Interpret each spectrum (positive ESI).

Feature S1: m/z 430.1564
+ (up to 5%): m/z 116.0705, 287.1961, 85.0286, 174.9870, 144.0442, 54.9533, 53.0222
++ (5 to 30%): m/z 144.1017 [C7H14NO2+], 430.1568 [precursor], 268.1031 [C9H18NO8+]
+++ (over 30%): m/z 136.0616 [C5H6N5+]
Call: Tentatively Nc1ncnc2c1ncn2C1OC(CO)C(OC2OC(CO)C(O)C(O)C2O)C1O or a related isomer (C16H23N5O9, [M+H]+). Likely class: Purine nucleosides. Confidence 0.51. Eluted at 113 s.
Structure candidates for C16H23N5O9 [M+H]+, most likely first: Nc1ncnc2c1ncn2C1OC(CO)C(OC2OC(CO)C(O)C(O)C2O)C1O, p=0.24 | Nc1ncnc2c1ncn2C1OC(COC2OC(CO)C(O)C(O)C2O)C(O)C1O (in silico), p=0.07 | something else, p=0.69

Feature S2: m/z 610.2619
+ (up to 5%): m/z 144.1019 [C7H14NO2+], 182.0813 [C9H12NO3+], 585.9724, 362.8636, 213.0669
++ (5 to 30%): m/z 562.2432 [C30H37NNaO8+ (loss of CH4O2)], 430.1848 [C21H29NNaO7+], 228.0860 [C10H14NO5+], 574.2424, 544.2335, 344.1486 [C19H22NO5+]
+++ (over 30%): m/z 610.2616 [precursor], 592.2509 [C31H39NNaO9+ (loss of H2O)], 448.1971 [C23H30NO8+]
Call: Ion formula probably C31H41NNaO10+. Confidence 0.79. Eluted at 117 s.
Structure candidates for C31H41NO10 [M+Na]+, most likely first: COc1cc(CCC(OCO)C2C(Cc3ccc[nH]3)CC(O)C(Cc3cc(OC)c(O)c(OCO)c3)C2O)ccc1O, p=0.16 | something else, p=0.84

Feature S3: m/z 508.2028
+ (up to 5%): m/z 149.9377, 337.7180
+++ (over 30%): m/z 166.0860 [C9H12NO2+], 120.0807, 311.1110
Call: Ion formula probably C21H34NO13+. A better scan would help confirm this. Confidence 0.90. Eluted at 120 s.

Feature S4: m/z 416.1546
+ (up to 5%): m/z 87.0548
++ (5 to 30%): m/z 116.0706 [C5H10NO2+], 254.1019 [C12H16NO5+], 337.6989, 145.0488 [C6H9O4+], 247.3059, 85.0286 [C4H5O2+]
+++ (over 30%): m/z 139.0388 [C7H7O3+]
Call: Ion C18H26NO10+, likely [M+H]+ of C18H25NO10; structure open. Likely class: Carboxylic acids and derivatives. Confidence 0.86. Eluted at 139 s.

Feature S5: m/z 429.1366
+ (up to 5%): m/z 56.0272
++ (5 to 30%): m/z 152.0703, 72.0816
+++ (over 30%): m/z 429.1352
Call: Ion formula C17H26NaO11+; adduct and structure open. Another ion of the same compound would help confirm this. Eluted at 143 s.

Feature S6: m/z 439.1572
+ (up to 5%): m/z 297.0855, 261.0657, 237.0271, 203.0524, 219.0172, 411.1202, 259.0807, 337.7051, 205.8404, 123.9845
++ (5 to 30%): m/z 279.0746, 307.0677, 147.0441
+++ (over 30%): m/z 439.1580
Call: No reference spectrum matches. Formula: undetermined. Eluted at 153 s.

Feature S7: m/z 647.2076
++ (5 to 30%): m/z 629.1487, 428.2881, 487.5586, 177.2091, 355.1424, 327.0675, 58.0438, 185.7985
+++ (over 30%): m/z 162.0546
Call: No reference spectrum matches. Candidate ion formulas, none certain: C30H35N2O14+ 0.09. Eluted at 198 s.

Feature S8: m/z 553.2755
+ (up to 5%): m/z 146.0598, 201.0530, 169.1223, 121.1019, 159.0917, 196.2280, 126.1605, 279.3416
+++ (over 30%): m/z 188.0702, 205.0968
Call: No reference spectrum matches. Candidate ion formulas, none certain: C27H41N2O10+ 0.34. Eluted at 201 s.

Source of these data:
Species: Citrus limonia
Acquired on: Orbitrap Fusion
Sample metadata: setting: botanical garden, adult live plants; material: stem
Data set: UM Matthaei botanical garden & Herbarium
